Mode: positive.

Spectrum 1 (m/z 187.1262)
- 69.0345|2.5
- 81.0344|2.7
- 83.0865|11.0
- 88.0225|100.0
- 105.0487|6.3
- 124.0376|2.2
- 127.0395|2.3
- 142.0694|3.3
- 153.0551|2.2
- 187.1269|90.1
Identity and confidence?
Low-mass fragments fit 83.0865 C6H11+. No formula scored well. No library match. RT = 3.8 min

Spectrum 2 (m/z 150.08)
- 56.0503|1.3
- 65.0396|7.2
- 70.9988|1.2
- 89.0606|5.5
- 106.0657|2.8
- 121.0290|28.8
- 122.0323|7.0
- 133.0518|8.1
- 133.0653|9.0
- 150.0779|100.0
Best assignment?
Low-mass fragments fit 106.0657 C7H8N+. No formula scored well. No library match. RT = 3.9 min

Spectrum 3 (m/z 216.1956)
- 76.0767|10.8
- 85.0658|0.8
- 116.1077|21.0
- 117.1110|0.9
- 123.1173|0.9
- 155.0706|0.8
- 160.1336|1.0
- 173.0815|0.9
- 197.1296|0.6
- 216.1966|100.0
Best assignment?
Low-mass fragments fit 116.1077 C6H14NO+, 76.0767 C3H10NO+. No formula scored well. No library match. RT = 4.0 min

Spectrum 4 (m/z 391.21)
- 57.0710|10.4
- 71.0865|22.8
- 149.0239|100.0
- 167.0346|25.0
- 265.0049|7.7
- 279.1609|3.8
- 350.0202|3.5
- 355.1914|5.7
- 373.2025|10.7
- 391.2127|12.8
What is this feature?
Low-mass fragments fit 71.0865 C5H11+, 57.0710 C4H9+. No formula scored well. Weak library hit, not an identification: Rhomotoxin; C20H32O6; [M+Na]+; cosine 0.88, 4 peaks. RT = 4.0 min

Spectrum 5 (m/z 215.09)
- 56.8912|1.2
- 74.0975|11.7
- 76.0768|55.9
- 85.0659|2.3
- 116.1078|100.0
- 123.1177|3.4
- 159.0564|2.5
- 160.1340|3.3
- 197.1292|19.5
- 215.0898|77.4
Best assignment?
Low-mass fragments fit 76.0768 C3H10NO+. No formula scored well. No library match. RT = 4.0 min

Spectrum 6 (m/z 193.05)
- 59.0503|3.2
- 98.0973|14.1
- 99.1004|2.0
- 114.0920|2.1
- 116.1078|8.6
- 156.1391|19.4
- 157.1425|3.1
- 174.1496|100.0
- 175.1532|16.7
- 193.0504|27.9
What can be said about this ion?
No formula scored well. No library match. RT = 4.0 min

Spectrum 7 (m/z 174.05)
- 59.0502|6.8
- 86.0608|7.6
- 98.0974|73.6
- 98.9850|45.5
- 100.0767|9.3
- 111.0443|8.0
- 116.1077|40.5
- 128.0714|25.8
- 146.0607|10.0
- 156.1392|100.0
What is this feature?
No formula scored well. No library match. RT = 4.1 min

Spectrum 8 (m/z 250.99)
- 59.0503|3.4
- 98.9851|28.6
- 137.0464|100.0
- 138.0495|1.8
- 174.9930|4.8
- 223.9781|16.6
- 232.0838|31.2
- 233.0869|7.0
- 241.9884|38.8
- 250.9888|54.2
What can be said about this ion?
Reads as inorganic or metal-containing ion. A better scan would help confirm this. Confidence 0.78. RT = 4.1 min

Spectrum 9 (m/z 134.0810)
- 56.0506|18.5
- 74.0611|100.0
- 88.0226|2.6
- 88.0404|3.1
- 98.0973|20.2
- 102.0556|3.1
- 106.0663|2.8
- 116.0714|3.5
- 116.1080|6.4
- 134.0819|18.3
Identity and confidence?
Low-mass fragments fit 74.0611 C3H8NO+. No formula scored well. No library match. RT = 4.2 min

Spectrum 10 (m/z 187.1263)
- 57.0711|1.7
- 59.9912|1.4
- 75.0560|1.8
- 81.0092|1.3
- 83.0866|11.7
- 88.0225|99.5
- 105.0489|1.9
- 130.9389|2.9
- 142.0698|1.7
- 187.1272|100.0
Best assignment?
Low-mass fragments fit 83.0866 C6H11+. No formula scored well. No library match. RT = 4.2 min

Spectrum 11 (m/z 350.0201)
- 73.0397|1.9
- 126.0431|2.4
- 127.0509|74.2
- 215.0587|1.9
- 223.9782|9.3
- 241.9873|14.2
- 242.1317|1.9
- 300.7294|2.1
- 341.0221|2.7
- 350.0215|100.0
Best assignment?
Low-mass fragments fit 127.0509 C5H7N2O2+. No formula scored well. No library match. RT = 4.2 min

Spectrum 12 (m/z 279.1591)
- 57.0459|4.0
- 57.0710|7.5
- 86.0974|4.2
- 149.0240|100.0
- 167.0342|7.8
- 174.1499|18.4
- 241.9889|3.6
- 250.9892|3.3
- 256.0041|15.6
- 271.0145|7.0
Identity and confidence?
Low-mass fragments fit 174.1499 C9H20NO2+, 57.0710 C4H9+. No formula scored well. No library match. RT = 4.2 min

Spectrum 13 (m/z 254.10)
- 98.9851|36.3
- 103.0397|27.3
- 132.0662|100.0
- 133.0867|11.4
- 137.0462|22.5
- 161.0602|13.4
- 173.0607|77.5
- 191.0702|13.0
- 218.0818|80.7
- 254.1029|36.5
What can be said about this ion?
Low-mass fragments fit 133.0867 C6H13O3+, 132.0662 C5H10NO3+, 103.0397 C4H7O3+. No formula scored well. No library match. RT = 4.2 min

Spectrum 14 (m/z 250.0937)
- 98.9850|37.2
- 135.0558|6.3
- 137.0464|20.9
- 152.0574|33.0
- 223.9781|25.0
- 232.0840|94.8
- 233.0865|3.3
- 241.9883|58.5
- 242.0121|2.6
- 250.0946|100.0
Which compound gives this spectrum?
Low-mass fragments fit 137.0464 C5H5N4O+. No formula scored well. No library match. RT = 4.2 min

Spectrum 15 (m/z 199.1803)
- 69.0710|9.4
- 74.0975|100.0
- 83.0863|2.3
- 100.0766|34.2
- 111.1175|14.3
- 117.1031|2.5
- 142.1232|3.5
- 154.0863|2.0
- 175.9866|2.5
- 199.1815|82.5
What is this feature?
Low-mass fragments fit 111.1175 C8H15+, 100.0766 C5H10NO+, 74.0975 C4H12N+, 69.0710 C5H9+. No formula scored well. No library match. RT = 4.3 min

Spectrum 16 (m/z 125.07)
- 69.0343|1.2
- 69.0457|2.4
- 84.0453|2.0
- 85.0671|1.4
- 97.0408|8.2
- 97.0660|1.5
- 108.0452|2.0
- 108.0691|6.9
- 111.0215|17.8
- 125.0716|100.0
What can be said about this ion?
Low-mass fragments fit 108.0452 C6H6NO+, 84.0453 C4H6NO+, 69.0457 C3H5N2+, 69.0343 C4H5O+. No formula scored well. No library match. RT = 4.3 min

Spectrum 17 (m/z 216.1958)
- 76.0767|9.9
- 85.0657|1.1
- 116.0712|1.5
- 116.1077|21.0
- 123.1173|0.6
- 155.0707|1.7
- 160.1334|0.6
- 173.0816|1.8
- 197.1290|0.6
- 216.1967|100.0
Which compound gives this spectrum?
Low-mass fragments fit 116.1077 C6H14NO+, 116.0712 C5H10NO2+, 85.0657 C5H9O+, 76.0767 C3H10NO+. No formula scored well. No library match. RT = 4.3 min

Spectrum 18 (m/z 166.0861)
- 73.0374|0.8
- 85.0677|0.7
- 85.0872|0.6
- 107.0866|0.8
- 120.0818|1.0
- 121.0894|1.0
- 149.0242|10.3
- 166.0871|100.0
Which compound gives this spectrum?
Low-mass fragments fit 120.0818 C8H10N+, 107.0866 C8H11+. No formula scored well. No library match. RT = 4.3 min

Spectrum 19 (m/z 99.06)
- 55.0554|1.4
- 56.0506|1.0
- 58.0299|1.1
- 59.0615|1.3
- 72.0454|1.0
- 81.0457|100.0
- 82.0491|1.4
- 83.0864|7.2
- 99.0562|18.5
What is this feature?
No formula scored well. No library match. RT = 4.3 min

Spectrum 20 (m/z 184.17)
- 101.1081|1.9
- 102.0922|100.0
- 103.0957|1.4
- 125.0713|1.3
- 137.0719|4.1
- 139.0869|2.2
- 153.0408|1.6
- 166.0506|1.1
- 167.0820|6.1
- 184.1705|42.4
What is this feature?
Low-mass fragments fit 102.0922 C5H12NO+. No formula scored well. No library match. RT = 4.4 min

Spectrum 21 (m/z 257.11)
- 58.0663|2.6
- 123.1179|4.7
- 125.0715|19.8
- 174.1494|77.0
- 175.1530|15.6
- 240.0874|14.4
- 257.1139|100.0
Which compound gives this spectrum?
No formula scored well. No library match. RT = 4.4 min

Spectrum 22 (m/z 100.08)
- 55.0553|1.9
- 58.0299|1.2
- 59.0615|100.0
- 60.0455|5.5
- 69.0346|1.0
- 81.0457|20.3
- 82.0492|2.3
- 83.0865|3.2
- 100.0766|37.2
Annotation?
No formula scored well. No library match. RT = 4.4 min

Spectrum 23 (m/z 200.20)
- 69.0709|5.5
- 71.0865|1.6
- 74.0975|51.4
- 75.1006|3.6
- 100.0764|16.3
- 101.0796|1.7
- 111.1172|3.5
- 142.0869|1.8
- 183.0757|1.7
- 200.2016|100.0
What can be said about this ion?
Low-mass fragments fit 111.1172 C8H15+, 100.0764 C5H10NO+, 74.0975 C4H12N+, 69.0709 C5H9+. No formula scored well. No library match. RT = 4.4 min

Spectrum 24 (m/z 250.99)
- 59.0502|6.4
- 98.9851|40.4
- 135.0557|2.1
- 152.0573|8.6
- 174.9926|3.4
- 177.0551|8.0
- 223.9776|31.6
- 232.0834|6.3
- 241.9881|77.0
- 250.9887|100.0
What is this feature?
Reads as inorganic or metal-containing ion. Confidence 0.80. RT = 4.4 min

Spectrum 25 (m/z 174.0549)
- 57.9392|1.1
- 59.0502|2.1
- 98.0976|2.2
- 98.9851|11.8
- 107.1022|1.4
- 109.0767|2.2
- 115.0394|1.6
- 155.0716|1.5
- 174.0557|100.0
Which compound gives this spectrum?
Low-mass fragments fit 109.0767 C6H9N2+, 59.0502 C3H7O+. No formula scored well. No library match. RT = 4.4 min

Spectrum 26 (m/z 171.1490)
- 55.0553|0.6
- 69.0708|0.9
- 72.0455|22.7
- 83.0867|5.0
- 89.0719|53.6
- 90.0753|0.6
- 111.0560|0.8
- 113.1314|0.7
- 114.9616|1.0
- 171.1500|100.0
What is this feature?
Low-mass fragments fit 89.0719 C3H9N2O+, 83.0867 C6H11+, 72.0455 C3H6NO+. No formula scored well. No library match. RT = 4.5 min

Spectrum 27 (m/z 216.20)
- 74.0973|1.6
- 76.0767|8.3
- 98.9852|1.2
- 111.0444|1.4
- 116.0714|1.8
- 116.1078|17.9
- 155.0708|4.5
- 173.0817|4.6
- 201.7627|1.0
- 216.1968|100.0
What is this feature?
No formula scored well. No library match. RT = 4.5 min

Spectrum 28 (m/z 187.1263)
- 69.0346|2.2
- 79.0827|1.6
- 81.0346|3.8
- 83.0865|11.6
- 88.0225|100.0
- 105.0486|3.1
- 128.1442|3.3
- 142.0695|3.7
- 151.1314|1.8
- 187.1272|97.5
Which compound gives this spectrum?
Low-mass fragments fit 83.0865 C6H11+. No formula scored well. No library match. RT = 4.5 min

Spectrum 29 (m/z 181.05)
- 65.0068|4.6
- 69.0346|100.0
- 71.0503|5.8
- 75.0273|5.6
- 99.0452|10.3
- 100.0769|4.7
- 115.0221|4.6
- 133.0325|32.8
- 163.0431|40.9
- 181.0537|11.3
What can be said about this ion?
Low-mass fragments fit 99.0452 C5H7O2+, 71.0503 C4H7O+, 69.0346 C4H5O+. No formula scored well. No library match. RT = 4.6 min

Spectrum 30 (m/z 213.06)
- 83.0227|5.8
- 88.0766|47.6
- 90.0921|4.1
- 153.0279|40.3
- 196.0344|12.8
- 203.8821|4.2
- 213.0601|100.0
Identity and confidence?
No formula scored well. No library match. RT = 4.6 min

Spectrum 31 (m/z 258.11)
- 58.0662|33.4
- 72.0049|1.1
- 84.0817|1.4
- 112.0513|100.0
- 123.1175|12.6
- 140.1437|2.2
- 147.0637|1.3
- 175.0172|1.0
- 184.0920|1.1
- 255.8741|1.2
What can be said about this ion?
Low-mass fragments fit 123.1175 C9H15+, 58.0662 C3H8N+. No formula scored well. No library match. RT = 4.6 min

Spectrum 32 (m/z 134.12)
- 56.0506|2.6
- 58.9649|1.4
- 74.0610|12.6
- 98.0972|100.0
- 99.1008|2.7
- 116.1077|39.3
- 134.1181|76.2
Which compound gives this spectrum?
Low-mass fragments fit 116.1077 C6H14NO+, 74.0610 C3H8NO+. No formula scored well. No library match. RT = 4.7 min

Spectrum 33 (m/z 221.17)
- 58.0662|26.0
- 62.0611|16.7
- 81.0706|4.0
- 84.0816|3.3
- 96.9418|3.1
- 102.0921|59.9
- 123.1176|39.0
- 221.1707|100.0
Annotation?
Low-mass fragments fit 102.0921 C5H12NO+, 62.0611 C2H8NO+, 58.0662 C3H8N+. No formula scored well. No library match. RT = 4.7 min

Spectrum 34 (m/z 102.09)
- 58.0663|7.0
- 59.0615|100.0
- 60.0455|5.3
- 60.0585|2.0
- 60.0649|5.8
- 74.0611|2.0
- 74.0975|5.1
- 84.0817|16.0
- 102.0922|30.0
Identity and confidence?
No formula scored well. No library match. RT = 4.8 min

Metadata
Source: Mycobacterium_sp
MS platform: Q Exactive
Preparation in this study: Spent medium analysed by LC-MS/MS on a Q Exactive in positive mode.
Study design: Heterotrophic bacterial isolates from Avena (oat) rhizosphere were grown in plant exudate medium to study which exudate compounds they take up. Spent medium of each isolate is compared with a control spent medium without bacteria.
Method: Q Exactive, positive mode, LC-MS/MS
Material: spent medium
Treatment: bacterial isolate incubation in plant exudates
Strain: URHB0044
Title: Avena isolates exudates uptake
Accession: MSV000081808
